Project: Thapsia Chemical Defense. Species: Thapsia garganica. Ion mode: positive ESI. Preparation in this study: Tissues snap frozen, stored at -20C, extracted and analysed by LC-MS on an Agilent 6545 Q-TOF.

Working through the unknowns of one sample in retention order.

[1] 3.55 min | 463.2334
43.0173 43 C2H3O+
43.0539 36 C3H7+
71.0844 15 C5H11+
99.0801 37 C6H11O+
143.0850 67 C11H11+
160.0868 24 C11H12O+•
161.0956 29 C11H13O+
162.0657 11
169.0645 12 C12H9O+
171.0802 32 C12H11O+
172.0876 22 C12H12O+•
185.0957 19 C13H13O+
187.0750 22 C12H11O2+
187.1133 16
189.0905 100 C12H13O2+
199.0745 21 C13H11O2+
203.1055 14 C13H15O2+
205.0860 39 C12H13O3+
213.0894 26 C14H13O2+
215.1067 48 C14H15O2+
217.0846 21 C13H13O3+
231.1006 33 C14H15O3+
233.0804 17 C13H13O4+
233.1164 10 C14H17O3+
251.0912 20 C13H15O5+
259.0965 29 C15H15O4+
277.1073 45 C15H17O5+
349.1635 21 C19H25O6+
Annotation: Tentative composition C25H35O8+. A better scan would help confirm this. Confidence 0.75.

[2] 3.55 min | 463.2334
43.0173 59 C2H3O+
43.0538 100 C3H7+
71.0485 14 C4H7O+
71.0847 59 C5H11+
99.0790 24 C6H11O+
125.0587 15 C7H9O2+
128.0619 78 C10H8+•
130.0772 15 C10H10+•
131.0838 14
141.0686 27 C11H9+
143.0849 71 C11H11+
145.0633 24 C10H9O+
147.0806 50 C10H11O+
149.0966 16 C10H13O+
160.0870 27 C11H12O+•
161.0960 59 C11H13O+
170.0731 14 C12H10O+•
171.0788 45 C12H11O+
174.0659 24 C11H10O2+•
185.0954 43 C13H13O+
187.0739 27 C12H11O2+
188.0833 21 C12H12O2+•
189.0894 47 C12H13O2+
199.0736 23 C13H11O2+
205.0850 21 C12H13O3+
213.0894 21 C14H13O2+
231.0998 30 C14H15O3+
251.0900 45 C13H15O5+
Annotation: Tentative composition C25H35O8+. A better scan would help confirm this. Confidence 0.76.

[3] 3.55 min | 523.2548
43.0535 8 C3H7+
71.0853 17 C5H11+
99.0803 31 C6H11O+
143.0850 59 C11H11+
147.0804 9 C10H11O+
161.0953 53 C11H13O+
169.0641 10 C12H9O+
173.0956 8 C12H13O+
189.0904 67 C12H13O2+
199.0745 21 C13H11O2+
205.0854 28 C12H13O3+
213.0902 11 C14H13O2+
215.1065 32 C14H15O2+
217.0859 73 C13H13O3+
231.1009 76 C14H15O3+
233.0792 16 C13H13O4+
233.1181 8 C14H17O3+
249.1111 8 C14H17O4+
251.0903 8 C13H15O5+
259.0961 52 C15H15O4+
259.1300 12
259.1683 10 C17H23O2+
277.1063 100 C15H17O5+
319.1530 39 C18H23O5+
347.1482 39 C19H23O6+
349.1639 30 C19H25O6+
365.1592 31 C19H25O7+
463.2319 62 C25H35O8+
Annotation: C27H39O10+; most likely C27H38O10 as [M+H]+. No structure assigned. Confidence 0.72.

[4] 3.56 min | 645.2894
83.0489 4 C5H7O+
143.0851 3 C11H11+
189.0900 5 C12H13O2+
211.0727 2 C12H12NaO2+
213.0896 2
215.1060 2 C14H15O2+
217.0862 2 C13H13O3+
231.1005 6 C14H15O3+
237.0877 4 C14H14NaO2+
259.0954 3 C15H15O4+
277.1064 5 C15H17O5+
281.0768 2 C15H14NaO4+
281.1134 3 C16H18NaO3+
281.1488 2 C17H22NaO2+
293.1133 2 C17H18NaO3+
309.1459 13
325.1398 3 C18H22NaO4+
341.1345 3 C18H22NaO5+
353.1718 4
369.1307 12
387.1406 13
469.1826 9 C24H30NaO8+
485.2142 34
486.2152 2
545.2337 14
585.2667 28
586.2672 2
645.2870 100 precursor
Annotation: C32H46NaO12+; most likely C32H46O12 as [M+Na]+. No structure assigned. Confidence 0.85.
Chance of each structure for C32H46O12 [M+Na]+: thapsigargicin, CC=C(C)C(=O)OC1C(C)=C2C(C1OC(=O)CCCCC)C(C)(OC(C)=O)CC(OC(=O)CCC)C1(O)C2OC(=O)C1(C)O: 0.43; CC=C(C)C(=O)OC1C(C)=C2C(C1OC(=O)CCCCCCC)C(C)(OC(C)=O)CC(OC(C)=O)C1(O)C2OC(=O)C1(C)O: 0.08; CC=C(C)C(=O)OC1C(C)=C2C(C1OC(=O)CCCC)C(C)(OC(C)=O)CC(OC(=O)C(C)CC)C1(O)C2OC(=O)C1(C)O: 0.05; none of these: 0.44

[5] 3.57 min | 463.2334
43.0175 98 C2H3O+
43.0538 100 C3H7+
71.0848 26 C5H11+
128.0622 30 C10H8+•
129.0683 17 C10H9+
137.0954 11 C9H13O+
141.0671 9
142.0755 10
143.0853 60 C11H11+
145.0633 12 C10H9O+
145.1003 9 C11H13+
147.0791 22 C10H11O+
153.0697 21 C12H9+
157.0630 17
160.0877 47 C11H12O+•
161.0963 68 C11H13O+
169.0627 12
170.0712 10
171.0797 51 C12H11O+
172.0878 28 C12H12O+•
173.0936 11
174.0662 19 C11H10O2+•
189.0904 51 C12H13O2+
199.0762 9 C13H11O2+
205.0860 34 C12H13O3+
217.0845 9 C13H13O3+
235.0962 16 C13H15O4+
251.0912 12 C13H15O5+
Annotation: Tentative composition C25H35O8+. A better scan would help confirm this. Confidence 0.72.

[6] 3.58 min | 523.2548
43.0536 8 C3H7+
71.0850 10 C5H11+
99.0799 19 C6H11O+
143.0851 66 C11H11+
160.0874 8
161.0957 59 C11H13O+
169.0647 8 C12H9O+
173.0959 10 C12H13O+
187.0751 8 C12H11O2+
189.0906 43 C12H13O2+
199.0746 25 C13H11O2+
203.1051 7 C13H15O2+
205.0854 33 C12H13O3+
213.0906 13 C14H13O2+
215.1068 22 C14H15O2+
217.0863 70 C13H13O3+
231.1010 54 C14H15O3+
233.0801 10 C13H13O4+
249.1113 17 C14H17O4+
251.0909 14 C13H15O5+
259.0959 57 C15H15O4+
259.1696 19 C17H23O2+
277.1064 100 C15H17O5+
319.1537 24 C18H23O5+
347.1488 33 C19H23O6+
349.1646 36 C19H25O6+
365.1584 22 C19H25O7+
463.2324 68 C25H35O8+
Annotation: C27H39O10+; most likely C27H38O10 as [M+H]+. No structure assigned. Confidence 0.72.

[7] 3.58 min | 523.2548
43.0177 21 C2H3O+
43.0543 13 C3H7+
71.0853 32 C5H11+
99.0802 32 C6H11O+
143.0850 65 C11H11+
147.0810 24 C10H11O+
160.0879 37 C11H12O+•
161.0964 57 C11H13O+
169.0641 22 C12H9O+
171.0799 16 C12H11O+
173.0956 21 C12H13O+
185.0964 11 C13H13O+
187.0755 18 C12H11O2+
189.0906 80 C12H13O2+
199.0751 38 C13H11O2+
203.1064 24 C13H15O2+
205.0858 36 C12H13O3+
213.0901 19 C14H13O2+
215.1062 34 C14H15O2+
217.0857 65 C13H13O3+
231.1017 100 C14H15O3+
233.0785 18 C13H13O4+
241.0864 15 C15H13O3+
249.1119 29 C14H17O4+
251.0905 44 C13H15O5+
259.0963 24 C15H15O4+
277.1071 70 C15H17O5+
349.1644 14 C19H25O6+
Annotation: Tentative composition C27H39O10+. Confidence 0.72.

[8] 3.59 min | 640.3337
43.0175 39 C2H3O+
43.0535 32 C3H7+
55.0541 32 C4H7+
71.0854 22 C5H11+
83.0490 76 C5H7O+
143.0849 64 C11H11+
147.0790 25 C10H11O+
157.0987 13
160.0876 51 C11H12O+•
161.0959 68 C11H13O+
163.1110 11 C11H15O+
169.0640 19 C12H9O+
169.1018 11 C13H13+
171.0795 37 C12H11O+
172.0894 22
173.0962 17 C12H13O+
189.0905 100 C12H13O2+
199.0742 25 C13H11O2+
203.1061 30 C13H15O2+
205.0844 22 C12H13O3+
213.0897 47 C14H13O2+
217.0853 16 C13H13O3+
231.1008 72 C14H15O3+
233.1143 13
249.1111 19 C14H17O4+
251.0912 24 C13H15O5+
277.1070 52 C15H17O5+
349.1666 11 C22H23NO3+•
Annotation: [M+NH4]+ of C32H46O12; a weak lead is thapsigargicin, CC=C(C)C(=O)OC1C(C)=C2C(C1OC(=O)CCCCC)C(C)(OC(C)=O)CC(OC(=O)CCC)C1(O)C2OC(=O)C1(C)O or something close to it. Confidence 0.51.
Chance of each structure for C32H46O12 [M+NH4]+: thapsigargicin, CC=C(C)C(=O)OC1C(C)=C2C(C1OC(=O)CCCCC)C(C)(OC(C)=O)CC(OC(=O)CCC)C1(O)C2OC(=O)C1(C)O: 0.38; CC=C(C)C(=O)OC1C(C)=C2C(C1OC(=O)CCCC)C(C)(OC(C)=O)CC(OC(=O)C(C)CC)C1(O)C2OC(=O)C1(C)O: 0.07; none of these: 0.55

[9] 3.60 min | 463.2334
43.0170 36 C2H3O+
143.0860 100 C11H11+
160.0878 44 C11H12O+•
161.0951 44 C11H13O+
171.0814 11
172.0878 25 C12H12O+•
187.0772 17
188.0821 14 C12H12O2+•
189.0905 32 C12H13O2+
199.0727 17
203.1080 17
213.0881 16
215.1069 30 C14H15O2+
217.0869 71 C13H13O3+
231.1001 61 C14H15O3+
251.0926 27
259.0941 16 C15H15O4+
259.1289 38
260.0982 33
260.1178 11
277.1064 13 C15H17O5+
285.1485 23 C18H21O3+
319.1536 19 C18H23O5+
321.1304 14 C17H21O6+
331.1546 17 C19H23O5+
347.1425 12
349.1666 12
463.2318 30 precursor
Annotation: Tentative composition C25H35O8+. A better scan would help confirm this. Confidence 0.79.

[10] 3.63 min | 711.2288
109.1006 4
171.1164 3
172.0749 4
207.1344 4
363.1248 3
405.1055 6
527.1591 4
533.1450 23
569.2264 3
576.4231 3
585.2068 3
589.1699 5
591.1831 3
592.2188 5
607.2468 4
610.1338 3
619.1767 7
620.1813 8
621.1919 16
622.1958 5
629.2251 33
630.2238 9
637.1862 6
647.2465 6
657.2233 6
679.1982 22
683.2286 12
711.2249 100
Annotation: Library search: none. Formula: undetermined. Mass differences fit CH4O to 679.1982. Low-mass fragments fit 171.1164 C13H15+, 109.1006 C8H13+.

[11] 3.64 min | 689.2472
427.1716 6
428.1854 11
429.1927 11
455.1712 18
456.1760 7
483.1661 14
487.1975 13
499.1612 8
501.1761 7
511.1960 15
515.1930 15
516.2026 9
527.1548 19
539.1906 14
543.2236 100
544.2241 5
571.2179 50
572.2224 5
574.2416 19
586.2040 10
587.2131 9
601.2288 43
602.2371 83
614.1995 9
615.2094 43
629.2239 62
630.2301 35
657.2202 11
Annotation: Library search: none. Formula candidates: C34H41O15+ (100% of fragment height); C38H38N2NaO9+ (100% of fragment height). Mass differences fit CH4O to 657.2202, C2H4O2 to 629.2239.

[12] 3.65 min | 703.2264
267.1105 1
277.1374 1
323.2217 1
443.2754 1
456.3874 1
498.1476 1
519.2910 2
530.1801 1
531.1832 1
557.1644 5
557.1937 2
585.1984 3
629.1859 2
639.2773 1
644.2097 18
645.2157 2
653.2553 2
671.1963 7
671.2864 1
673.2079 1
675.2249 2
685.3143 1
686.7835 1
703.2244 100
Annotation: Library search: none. Formula: undetermined. Mass differences fit CH4O to 671.1963, C6H10O4 to 557.1644.

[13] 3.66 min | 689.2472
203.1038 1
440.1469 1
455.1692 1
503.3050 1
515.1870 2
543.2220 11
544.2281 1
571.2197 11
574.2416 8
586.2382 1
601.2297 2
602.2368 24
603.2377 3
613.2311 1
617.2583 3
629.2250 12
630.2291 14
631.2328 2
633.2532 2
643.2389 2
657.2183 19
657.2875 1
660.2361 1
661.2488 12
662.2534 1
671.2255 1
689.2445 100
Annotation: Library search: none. Formula candidates: C34H41O15+ (93% of fragment height). Mass differences fit CO to 661.2488, CH4O to 657.2183, C2H4O2 to 629.2250.

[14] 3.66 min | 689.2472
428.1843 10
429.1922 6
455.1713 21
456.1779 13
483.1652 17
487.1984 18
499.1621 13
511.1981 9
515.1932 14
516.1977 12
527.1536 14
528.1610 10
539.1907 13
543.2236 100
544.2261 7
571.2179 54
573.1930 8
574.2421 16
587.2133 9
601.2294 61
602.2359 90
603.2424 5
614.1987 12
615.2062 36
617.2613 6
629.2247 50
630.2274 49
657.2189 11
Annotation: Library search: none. Formula candidates: C34H41O15+ (100% of fragment height); C38H38N2NaO9+ (100% of fragment height). Mass differences fit CH4O to 657.2189, C2H4O2 to 629.2247.

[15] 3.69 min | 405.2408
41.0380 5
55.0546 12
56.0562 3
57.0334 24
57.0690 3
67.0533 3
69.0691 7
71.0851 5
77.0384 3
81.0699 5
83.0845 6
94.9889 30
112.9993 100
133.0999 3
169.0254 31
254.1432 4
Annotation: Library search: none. Formula candidates: C20H38O6P+ (93% of fragment height). Low-mass fragments fit 83.0845 C6H11+, 81.0699 C6H9+, 71.0851 C5H11+, 69.0691 C5H9+, 57.0334 C3H5O+, 55.0546 C4H7+, 41.0380 C3H5+.

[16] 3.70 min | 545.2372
55.0535 4 C4H7+
71.0845 4 C5H11+ (piece *CCCCC)
83.0488 39 C5H7O+ (piece *C(=O)C(C)=CC)
99.0803 5 C6H11O+ (piece *C(=O)CCCCC)
187.1328 4 C10H19O3+ (piece *C(C)(O)C(C)OC(=O)CCCCC)
209.1148 100 C10H18NaO3+
209.1885 4
255.1189 5 C11H20NaO5+
291.1227 15 C16H19O5+ (piece *C(C)C(OC(=O)C(C)=CC)c1cc(OC)c2c(c1)OCO2)
445.1837 35
545.2357 12 precursor
Annotation: [M+Na]+ of C27H38O10, probably Neohelmanthicin C, CC=C(C)C(=O)OC(c1cc(OC)c2c(c1)OCO2)C(C)OC(=O)C(C)(O)C(C)OC(=O)CCCCC. Confidence 0.73.
Chance of each structure for C27H38O10 [M+Na]+: Neohelmanthicin C, CC=C(C)C(=O)OC(c1cc(OC)c2c(c1)OCO2)C(C)OC(=O)C(C)(O)C(C)OC(=O)CCCCC: 0.73; none of these: 0.27

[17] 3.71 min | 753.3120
657.2292 5
661.2623 14
689.2573 9
721.2857 100 C38H42N4NaO9+
722.2853 10 C38H43N4NaO9+•
753.3115 12 precursor
Annotation: C39H46N4NaO10+; most likely C39H46N4O10 as [M+Na]+. No structure assigned. This ion alone may not settle the call. Confidence 0.73.

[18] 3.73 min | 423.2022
41.0378 10 C3H5+
43.0176 7 C2H3O+
43.0536 100 C3H7+
57.0711 4
69.0690 8 C5H9+
71.0488 4
71.0851 93 C5H11+
79.0541 5 C6H7+
99.0807 17 C6H11O+
103.0542 3
109.0652 5 C7H9O+
113.0002 14
118.0412 6
119.0485 4 C8H7O+
133.0636 8 C9H9O+
137.0593 5 C8H9O2+
147.0433 9 C9H7O2+
149.0594 3
169.0269 6
177.0572 3
179.0689 3
191.0720 5
Annotation: Tentative composition C22H31O8+. A better scan would help confirm this. Confidence 0.67.

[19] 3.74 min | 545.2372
55.0540 3
83.0489 40 C5H7O+ (piece *C(=O)C(C)=CC)
99.0802 6 C6H11O+ (piece *C(=O)CCCCC)
187.1320 5 C10H19O3+ (piece *C(C)(O)C(C)OC(=O)CCCCC)
209.1145 100 C10H18NaO3+
255.1201 4
291.1226 15 C16H19O5+ (piece *C(C)C(OC(=O)C(C)=CC)c1cc(OC)c2c(c1)OCO2)
445.1839 31
545.2361 13 precursor
Annotation: [M+Na]+ of C27H38O10, probably Neohelmanthicin C, CC=C(C)C(=O)OC(c1cc(OC)c2c(c1)OCO2)C(C)OC(=O)C(C)(O)C(C)OC(=O)CCCCC. Class: Benzodioxoles. Confidence 0.73.
Chance of each structure for C27H38O10 [M+Na]+: Neohelmanthicin C, CC=C(C)C(=O)OC(c1cc(OC)c2c(c1)OCO2)C(C)OC(=O)C(C)(O)C(C)OC(=O)CCCCC: 0.73; none of these: 0.27
